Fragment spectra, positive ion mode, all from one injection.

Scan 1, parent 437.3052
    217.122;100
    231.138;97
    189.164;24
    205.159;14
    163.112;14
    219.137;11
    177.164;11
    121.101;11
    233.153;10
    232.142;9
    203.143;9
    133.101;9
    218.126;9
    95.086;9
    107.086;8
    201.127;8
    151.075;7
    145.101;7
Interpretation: Low-mass fragments fit 145.101 C11H13+, 107.086 C8H11+, 95.086 C7H11+. Retention time: 3.9 min.

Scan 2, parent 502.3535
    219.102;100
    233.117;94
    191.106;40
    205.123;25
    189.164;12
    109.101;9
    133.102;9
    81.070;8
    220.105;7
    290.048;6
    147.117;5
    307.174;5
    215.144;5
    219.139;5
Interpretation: Low-mass fragments fit 147.117 C11H15+, 109.101 C8H13+, 81.070 C6H9+. Retention time: 4.0 min.

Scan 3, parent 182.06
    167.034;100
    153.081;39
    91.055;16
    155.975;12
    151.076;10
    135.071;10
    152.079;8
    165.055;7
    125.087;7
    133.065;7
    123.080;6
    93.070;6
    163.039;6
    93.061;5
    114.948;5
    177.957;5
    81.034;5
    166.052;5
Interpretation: Low-mass fragments fit 91.055 C7H7+. Often a marker: 91.055 (benzyl or tropylium); isomers are possible. Retention time: 4.1 min.

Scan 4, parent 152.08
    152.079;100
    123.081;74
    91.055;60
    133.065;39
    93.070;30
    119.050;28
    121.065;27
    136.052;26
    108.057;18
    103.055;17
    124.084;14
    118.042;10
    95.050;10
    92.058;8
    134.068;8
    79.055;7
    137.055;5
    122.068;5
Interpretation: No annotation. Retention time: 4.1 min.

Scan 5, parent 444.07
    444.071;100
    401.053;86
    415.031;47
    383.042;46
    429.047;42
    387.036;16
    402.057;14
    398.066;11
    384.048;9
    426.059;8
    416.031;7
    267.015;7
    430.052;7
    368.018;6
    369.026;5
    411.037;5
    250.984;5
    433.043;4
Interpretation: Not annotated. Retention time: 4.1 min.

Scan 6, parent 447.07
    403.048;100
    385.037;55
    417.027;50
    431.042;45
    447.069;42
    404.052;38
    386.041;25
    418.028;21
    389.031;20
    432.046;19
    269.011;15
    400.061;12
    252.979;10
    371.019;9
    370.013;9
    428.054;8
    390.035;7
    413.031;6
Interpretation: Reads as iron adduct ion (FeC18H24O8Na+). Confidence 0.67. Retention time: 4.1 min.

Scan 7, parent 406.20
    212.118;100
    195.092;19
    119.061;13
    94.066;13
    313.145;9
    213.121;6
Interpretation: Low-mass fragments fit 119.061 C7H7N2+, 94.066 C6H8N+. Retention time: 4.1 min.

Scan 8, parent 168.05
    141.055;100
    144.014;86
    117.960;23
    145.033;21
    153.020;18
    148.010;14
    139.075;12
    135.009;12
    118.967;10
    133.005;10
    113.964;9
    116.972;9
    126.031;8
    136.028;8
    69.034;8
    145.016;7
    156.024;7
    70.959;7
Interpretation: Low-mass fragments fit 69.034 C4H5O+. Retention time: 4.2 min.

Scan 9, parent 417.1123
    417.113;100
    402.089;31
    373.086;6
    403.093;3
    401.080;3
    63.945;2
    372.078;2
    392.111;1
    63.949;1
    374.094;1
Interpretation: No confident match or formula. Retention time: 4.2 min.

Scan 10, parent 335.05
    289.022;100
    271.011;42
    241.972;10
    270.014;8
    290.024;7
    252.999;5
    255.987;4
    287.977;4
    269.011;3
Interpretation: Likely metal adduct ion. Confidence 0.51. Retention time: 4.2 min.

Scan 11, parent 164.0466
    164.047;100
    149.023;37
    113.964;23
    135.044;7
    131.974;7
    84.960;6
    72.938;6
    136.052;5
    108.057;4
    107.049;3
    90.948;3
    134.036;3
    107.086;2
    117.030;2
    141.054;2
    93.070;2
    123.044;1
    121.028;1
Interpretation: Low-mass fragments fit 107.049 C7H7O+. Retention time: 4.2 min.

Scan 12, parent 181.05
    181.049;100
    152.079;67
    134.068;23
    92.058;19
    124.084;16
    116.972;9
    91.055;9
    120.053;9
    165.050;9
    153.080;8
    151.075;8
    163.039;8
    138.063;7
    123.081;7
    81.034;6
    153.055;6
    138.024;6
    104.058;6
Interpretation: Low-mass fragments fit 91.055 C7H7+, 81.034 C5H5O+. Retention time: 4.2 min.

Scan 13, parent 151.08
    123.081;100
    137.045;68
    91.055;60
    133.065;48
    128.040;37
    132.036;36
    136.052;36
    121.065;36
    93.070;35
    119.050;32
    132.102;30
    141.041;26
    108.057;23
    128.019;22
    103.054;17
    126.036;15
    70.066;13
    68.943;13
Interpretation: Unassigned. Retention time: 4.3 min.

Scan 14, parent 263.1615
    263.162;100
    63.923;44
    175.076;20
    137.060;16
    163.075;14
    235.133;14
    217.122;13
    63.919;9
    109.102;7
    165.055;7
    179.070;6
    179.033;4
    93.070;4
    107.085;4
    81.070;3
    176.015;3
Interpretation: Low-mass fragments fit 109.102 C8H13+, 107.085 C8H11+, 93.070 C7H9+, 81.070 C6H9+. Retention time: 4.3 min.

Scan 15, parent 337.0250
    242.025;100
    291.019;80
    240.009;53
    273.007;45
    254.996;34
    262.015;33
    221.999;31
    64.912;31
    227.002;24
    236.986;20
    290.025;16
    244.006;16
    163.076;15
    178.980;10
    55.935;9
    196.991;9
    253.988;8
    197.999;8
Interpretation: No annotation. Retention time: 4.3 min.

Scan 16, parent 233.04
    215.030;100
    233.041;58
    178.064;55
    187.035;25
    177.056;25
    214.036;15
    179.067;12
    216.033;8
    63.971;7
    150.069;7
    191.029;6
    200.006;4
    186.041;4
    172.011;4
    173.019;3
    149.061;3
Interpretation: No annotation. Retention time: 4.3 min.

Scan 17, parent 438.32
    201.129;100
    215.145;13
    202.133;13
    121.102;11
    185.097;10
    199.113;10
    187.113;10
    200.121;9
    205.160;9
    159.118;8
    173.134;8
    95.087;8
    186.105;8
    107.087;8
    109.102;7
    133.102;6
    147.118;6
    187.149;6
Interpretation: Low-mass fragments fit 173.134 C13H17+, 159.118 C12H15+. Retention time: 4.3 min.

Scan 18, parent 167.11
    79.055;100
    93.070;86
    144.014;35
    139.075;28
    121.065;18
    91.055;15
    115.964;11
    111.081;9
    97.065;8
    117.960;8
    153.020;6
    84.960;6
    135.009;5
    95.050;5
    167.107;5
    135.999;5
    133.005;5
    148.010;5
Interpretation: Unknown. Retention time: 4.3 min.

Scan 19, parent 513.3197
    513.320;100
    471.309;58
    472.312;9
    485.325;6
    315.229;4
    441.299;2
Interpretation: Not annotated. Retention time: 4.3 min.

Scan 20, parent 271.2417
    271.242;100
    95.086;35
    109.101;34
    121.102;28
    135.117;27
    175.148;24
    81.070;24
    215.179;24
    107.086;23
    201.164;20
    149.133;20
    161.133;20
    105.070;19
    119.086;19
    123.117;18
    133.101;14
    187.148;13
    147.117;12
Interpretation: Low-mass fragments fit 161.133 C12H17+, 149.133 C11H17+, 147.117 C11H15+, 123.117 C9H15+, 119.086 C9H11+, 109.101 C8H13+, 107.086 C8H11+, 105.070 C8H9+, 95.086 C7H11+, 81.070 C6H9+. Retention time: 4.3 min.

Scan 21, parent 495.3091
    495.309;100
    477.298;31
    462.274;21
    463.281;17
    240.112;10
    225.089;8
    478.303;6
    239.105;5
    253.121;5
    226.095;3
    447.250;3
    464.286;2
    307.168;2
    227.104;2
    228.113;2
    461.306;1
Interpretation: Unassigned. Retention time: 4.4 min.

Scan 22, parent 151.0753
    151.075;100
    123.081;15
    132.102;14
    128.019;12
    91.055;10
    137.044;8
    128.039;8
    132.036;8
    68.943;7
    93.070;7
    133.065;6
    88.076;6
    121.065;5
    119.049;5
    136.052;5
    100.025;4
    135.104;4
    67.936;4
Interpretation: Low-mass fragments fit 93.070 C7H9+, 91.055 C7H7+, 88.076 C4H10NO+. Often a marker: 91.055 (benzyl or tropylium); isomers are possible. Retention time: 4.4 min.

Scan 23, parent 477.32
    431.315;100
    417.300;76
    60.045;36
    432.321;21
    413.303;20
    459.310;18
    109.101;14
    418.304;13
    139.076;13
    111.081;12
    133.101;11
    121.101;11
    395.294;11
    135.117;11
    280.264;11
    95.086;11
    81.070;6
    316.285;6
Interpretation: Low-mass fragments fit 111.081 C7H11O+, 109.101 C8H13+, 95.086 C7H11+, 81.070 C6H9+, 60.045 C2H6NO+. Retention time: 4.5 min.

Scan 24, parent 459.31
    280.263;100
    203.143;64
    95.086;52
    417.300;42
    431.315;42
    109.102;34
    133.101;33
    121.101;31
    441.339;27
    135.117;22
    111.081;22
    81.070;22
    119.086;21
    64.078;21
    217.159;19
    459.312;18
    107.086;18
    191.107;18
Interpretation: Low-mass fragments fit 119.086 C9H11+, 111.081 C7H11O+, 109.102 C8H13+, 107.086 C8H11+, 95.086 C7H11+, 81.070 C6H9+. Retention time: 4.5 min.

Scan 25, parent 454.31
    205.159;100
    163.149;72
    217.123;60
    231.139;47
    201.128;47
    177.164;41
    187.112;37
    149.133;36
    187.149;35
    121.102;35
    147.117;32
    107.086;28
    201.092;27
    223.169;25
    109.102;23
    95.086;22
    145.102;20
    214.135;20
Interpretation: Low-mass fragments fit 163.149 C12H19+, 149.133 C11H17+, 147.117 C11H15+, 145.102 C11H13+, 109.102 C8H13+, 107.086 C8H11+, 95.086 C7H11+. Retention time: 4.6 min.

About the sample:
Organism or sample type: Euphorbiaceae
Mass spectrometer: Q-Exactive Plus
Preparation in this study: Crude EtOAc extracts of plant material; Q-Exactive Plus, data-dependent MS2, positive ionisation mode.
Method: Q-Exactive Plus, ddMS2, positive mode
Extract: ethyl acetate
Setting: New Caledonia
Material: plant crude extract
Dataset: New Caledonian Euphorbiaceae part1
